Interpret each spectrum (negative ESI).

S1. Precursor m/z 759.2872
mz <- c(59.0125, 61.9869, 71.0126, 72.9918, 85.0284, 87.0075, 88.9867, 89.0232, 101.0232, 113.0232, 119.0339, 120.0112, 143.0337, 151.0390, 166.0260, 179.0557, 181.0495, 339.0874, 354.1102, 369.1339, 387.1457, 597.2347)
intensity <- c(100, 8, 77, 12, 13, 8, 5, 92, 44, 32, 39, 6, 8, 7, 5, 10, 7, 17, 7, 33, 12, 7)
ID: By mass alone: 166.0260 C6H4N3O3-. Ranked ion formulas (unconfirmed): C39H43N4O12- 0.15. Collision energy 27.5.

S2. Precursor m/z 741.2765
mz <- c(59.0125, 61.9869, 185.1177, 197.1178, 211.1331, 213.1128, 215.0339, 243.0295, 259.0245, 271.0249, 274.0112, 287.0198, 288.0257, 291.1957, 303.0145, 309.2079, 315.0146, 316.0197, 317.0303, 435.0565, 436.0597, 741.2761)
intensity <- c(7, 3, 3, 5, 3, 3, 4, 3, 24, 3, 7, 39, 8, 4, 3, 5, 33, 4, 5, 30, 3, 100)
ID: Ranked ion formulas (unconfirmed): C39H41N4O11- 0.10. Collision energy 27.5.

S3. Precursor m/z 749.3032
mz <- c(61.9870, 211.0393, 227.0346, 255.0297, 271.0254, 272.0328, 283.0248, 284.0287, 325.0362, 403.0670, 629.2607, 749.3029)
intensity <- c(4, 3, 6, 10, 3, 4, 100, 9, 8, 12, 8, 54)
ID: Ranked ion formulas (unconfirmed): C39H49N4O7S2- 0.47. Collision energy 27.5.

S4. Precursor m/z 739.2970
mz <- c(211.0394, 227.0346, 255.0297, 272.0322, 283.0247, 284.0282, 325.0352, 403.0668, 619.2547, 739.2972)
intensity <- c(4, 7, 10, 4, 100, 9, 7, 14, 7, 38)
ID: Ranked ion formulas (unconfirmed): C40H43N4O10- 0.10. Collision energy 27.5.

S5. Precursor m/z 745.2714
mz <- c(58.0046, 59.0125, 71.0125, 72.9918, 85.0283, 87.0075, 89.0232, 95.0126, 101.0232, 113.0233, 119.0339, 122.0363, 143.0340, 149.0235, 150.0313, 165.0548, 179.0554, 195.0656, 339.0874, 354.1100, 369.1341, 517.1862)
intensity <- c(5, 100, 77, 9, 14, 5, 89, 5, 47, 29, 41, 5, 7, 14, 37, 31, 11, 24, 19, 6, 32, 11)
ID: By mass alone: 150.0313 C6H4N3O2-, 122.0363 C5H4N3O-. Collision energy 27.5.

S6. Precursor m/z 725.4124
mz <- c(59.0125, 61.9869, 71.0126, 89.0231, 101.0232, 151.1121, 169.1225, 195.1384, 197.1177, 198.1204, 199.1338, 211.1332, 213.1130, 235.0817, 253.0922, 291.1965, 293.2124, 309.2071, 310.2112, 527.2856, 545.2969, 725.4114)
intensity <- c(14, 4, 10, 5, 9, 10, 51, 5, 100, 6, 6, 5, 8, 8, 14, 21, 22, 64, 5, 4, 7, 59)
ion <- c(NA, NA, NA, NA, NA, "C10H15O-", NA, "C12H19O2-", "C11H17O3-", NA, "C11H19O3-", NA, "C11H17O4-", "C9H15O7-", NA, "C18H27O3-", "C18H29O3-", "C18H29O4-", NA, NA, "C27H45O11-", "C38H61O13- precursor")
ID: Ion formula probably C38H61O13-. Confidence 0.51. Collision energy 27.5.

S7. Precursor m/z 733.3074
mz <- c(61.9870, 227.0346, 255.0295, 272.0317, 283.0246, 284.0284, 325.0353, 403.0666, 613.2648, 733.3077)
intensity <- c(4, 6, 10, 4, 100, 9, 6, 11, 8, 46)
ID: Ranked ion formulas (unconfirmed): C39H49N4O6S2- 0.12. Collision energy 27.5.

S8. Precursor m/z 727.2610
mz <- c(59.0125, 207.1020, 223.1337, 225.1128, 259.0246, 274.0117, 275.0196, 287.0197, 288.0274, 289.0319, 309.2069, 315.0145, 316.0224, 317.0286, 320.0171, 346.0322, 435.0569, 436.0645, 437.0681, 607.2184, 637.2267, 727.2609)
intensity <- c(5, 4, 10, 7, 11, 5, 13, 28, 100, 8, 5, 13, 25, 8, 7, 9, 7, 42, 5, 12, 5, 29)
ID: Ranked ion formulas (unconfirmed): C38H39N4O11- 0.11. Collision energy 27.5.

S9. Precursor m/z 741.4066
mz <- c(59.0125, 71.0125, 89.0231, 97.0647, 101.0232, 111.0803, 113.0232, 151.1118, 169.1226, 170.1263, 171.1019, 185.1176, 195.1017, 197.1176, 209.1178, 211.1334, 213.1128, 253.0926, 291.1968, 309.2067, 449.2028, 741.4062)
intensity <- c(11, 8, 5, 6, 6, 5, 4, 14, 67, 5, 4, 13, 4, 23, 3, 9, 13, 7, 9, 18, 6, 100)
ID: Ranked ion formulas (unconfirmed): C39H57N4O10- 0.20. Collision energy 27.5.

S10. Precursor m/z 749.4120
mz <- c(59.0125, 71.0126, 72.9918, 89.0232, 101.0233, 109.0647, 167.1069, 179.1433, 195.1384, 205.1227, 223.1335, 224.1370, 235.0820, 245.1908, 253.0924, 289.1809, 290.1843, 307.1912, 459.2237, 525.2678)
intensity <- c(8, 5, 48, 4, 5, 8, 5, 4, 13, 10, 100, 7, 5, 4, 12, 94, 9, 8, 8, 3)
ion <- c(NA, NA, NA, NA, NA, NA, NA, NA, "C12H19O2-", "C13H17O2-", "C13H19O3-", NA, "C9H15O7-", "C17H25O-", "C9H17O8-", "C18H25O3-", NA, "C18H27O4-", "C22H35O10-", NA)
ID: Ion formula probably C40H61O13-. Confidence 0.63. Collision energy 27.5.

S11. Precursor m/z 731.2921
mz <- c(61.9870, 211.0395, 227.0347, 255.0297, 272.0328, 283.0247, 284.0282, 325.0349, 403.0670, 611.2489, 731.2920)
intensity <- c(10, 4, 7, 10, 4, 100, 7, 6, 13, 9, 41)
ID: Ranked ion formulas (unconfirmed): C38H43N4O11- 0.09. Collision energy 27.5.

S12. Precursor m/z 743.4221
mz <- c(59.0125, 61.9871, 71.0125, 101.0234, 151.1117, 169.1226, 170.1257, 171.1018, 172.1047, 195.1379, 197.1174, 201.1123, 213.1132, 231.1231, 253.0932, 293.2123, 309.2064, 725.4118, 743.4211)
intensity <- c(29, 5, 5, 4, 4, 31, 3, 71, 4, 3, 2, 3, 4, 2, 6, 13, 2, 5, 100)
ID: Ranked ion formulas (unconfirmed): C39H59N4O10- 0.22. Collision energy 27.5.

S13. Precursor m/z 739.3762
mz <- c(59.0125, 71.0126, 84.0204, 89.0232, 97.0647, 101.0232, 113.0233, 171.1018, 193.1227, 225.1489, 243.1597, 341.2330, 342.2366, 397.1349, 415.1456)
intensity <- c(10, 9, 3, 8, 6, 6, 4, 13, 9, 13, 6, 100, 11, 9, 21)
ion <- c(NA, NA, NA, NA, NA, NA, NA, NA, "C12H17O2-", "C13H21O3-", "C13H23O4-", "C19H33O5-", NA, "C15H25O12-", "C15H27O13-")
ID: Ion formula probably C34H59O17-. Confidence 0.63. Collision energy 27.5.

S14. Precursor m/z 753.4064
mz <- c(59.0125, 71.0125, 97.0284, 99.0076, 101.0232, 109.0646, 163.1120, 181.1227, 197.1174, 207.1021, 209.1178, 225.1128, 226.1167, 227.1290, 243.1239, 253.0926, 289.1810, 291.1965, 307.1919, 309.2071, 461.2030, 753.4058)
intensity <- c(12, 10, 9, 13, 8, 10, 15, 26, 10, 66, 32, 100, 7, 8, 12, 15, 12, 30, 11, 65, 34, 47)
ion <- c(NA, NA, NA, NA, NA, NA, NA, "C11H17O2-", NA, "C12H15O3-", "C12H17O3-", "C12H17O4-", NA, "C12H19O4-", "C12H19O5-", "C9H17O8-", "C18H25O3-", "C18H27O3-", "C18H27O4-", "C18H29O4-", "C21H33O11-", "C39H61O14- precursor")
ID: Ion formula probably C39H61O14-. Confidence 0.77. Collision energy 27.5.

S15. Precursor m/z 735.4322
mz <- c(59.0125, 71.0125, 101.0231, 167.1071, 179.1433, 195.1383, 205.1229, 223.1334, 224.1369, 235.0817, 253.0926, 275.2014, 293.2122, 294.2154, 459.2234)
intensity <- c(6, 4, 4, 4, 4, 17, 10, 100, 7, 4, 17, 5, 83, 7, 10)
ion <- c(NA, NA, NA, NA, NA, NA, "C13H17O2-", "C13H19O3-", NA, NA, "C9H17O8-", "C18H27O2-", "C18H29O3-", NA, "C22H35O10-")
ID: Ion formula probably C40H63O12-. Confidence 0.51. Collision energy 27.5.

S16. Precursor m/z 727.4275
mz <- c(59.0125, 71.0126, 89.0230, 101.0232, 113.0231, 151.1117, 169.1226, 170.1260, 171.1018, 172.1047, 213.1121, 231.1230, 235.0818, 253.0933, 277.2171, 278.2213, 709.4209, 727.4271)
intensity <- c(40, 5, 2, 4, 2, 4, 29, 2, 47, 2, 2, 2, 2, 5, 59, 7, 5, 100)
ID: Ranked ion formulas (unconfirmed): C39H59N4O9- 0.23. Collision energy 27.5.

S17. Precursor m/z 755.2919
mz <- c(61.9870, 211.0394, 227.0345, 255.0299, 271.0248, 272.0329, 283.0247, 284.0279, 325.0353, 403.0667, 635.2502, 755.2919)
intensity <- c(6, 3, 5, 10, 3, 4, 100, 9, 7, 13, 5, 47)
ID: Ranked ion formulas (unconfirmed): C40H43N4O11- 0.13. Collision energy 27.5.

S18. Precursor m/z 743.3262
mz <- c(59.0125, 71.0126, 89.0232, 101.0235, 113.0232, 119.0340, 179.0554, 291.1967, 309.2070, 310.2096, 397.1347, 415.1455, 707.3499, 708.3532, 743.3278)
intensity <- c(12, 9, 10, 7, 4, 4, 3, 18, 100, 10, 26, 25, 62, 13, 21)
ion <- c(NA, NA, NA, NA, NA, NA, NA, "C18H27O3-", "C18H29O4-", NA, "C15H25O12-", "C15H27O13-", "C33H55O16- loss of HCl", NA, "C33H56ClO16- precursor")
ID: Ion formula probably C33H56ClO16-. Confidence 0.51. Collision energy 27.5.

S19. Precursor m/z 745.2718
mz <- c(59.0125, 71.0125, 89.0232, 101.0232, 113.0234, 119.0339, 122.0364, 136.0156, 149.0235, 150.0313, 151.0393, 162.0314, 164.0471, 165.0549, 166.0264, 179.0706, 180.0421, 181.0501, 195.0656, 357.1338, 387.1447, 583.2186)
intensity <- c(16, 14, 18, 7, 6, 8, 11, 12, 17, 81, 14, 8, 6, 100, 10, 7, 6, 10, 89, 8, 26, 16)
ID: By mass alone: 166.0264 C6H4N3O3-, 150.0313 C6H4N3O2-, 122.0364 C5H4N3O-. Ranked ion formulas (unconfirmed): C38H41N4O12- 0.16. Collision energy 27.5.

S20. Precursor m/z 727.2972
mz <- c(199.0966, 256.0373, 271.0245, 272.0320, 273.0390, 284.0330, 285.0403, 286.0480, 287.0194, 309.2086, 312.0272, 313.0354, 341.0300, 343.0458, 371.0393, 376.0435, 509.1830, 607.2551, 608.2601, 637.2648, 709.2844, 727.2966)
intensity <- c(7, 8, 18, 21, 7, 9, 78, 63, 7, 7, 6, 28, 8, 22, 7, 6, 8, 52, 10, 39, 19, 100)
ion <- c(NA, "C14H8O5-•", NA, NA, NA, "C15H8O6-•", "C15H9O6-", "C15H10O6-•", NA, "C18H29O4-", NA, "C16H9O7-", "C17H9O8-", "C17H11O8-", NA, NA, "C28H29O9-", "C34H39O10-", NA, "C35H41O11- loss of C3H6O3", NA, "C38H47O14- precursor")
ID: Ion formula probably C38H47O14-. Confidence 0.61. Collision energy 27.5.

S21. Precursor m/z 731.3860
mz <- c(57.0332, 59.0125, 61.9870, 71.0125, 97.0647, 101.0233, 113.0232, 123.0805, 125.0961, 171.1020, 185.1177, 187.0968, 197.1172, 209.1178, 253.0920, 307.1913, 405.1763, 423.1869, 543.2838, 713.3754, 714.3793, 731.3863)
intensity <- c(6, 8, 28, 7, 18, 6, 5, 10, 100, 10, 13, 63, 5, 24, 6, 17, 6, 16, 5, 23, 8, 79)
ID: Ranked ion formulas (unconfirmed): C37H55N4O11- 0.19. Collision energy 27.5.

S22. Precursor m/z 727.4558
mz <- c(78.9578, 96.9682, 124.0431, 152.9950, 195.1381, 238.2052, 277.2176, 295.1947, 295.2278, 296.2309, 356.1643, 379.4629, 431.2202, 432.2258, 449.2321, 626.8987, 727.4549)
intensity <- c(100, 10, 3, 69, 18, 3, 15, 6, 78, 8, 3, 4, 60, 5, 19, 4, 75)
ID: Ion formula C39H68O10P-; adduct and structure open. Collision energy 27.5.

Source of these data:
Organism listed for the study: Bombax ceiba
Acquired on: Q Exactive
Title: Reference metabolome of Bombax ceiba, several tissues, redundant spectra removed
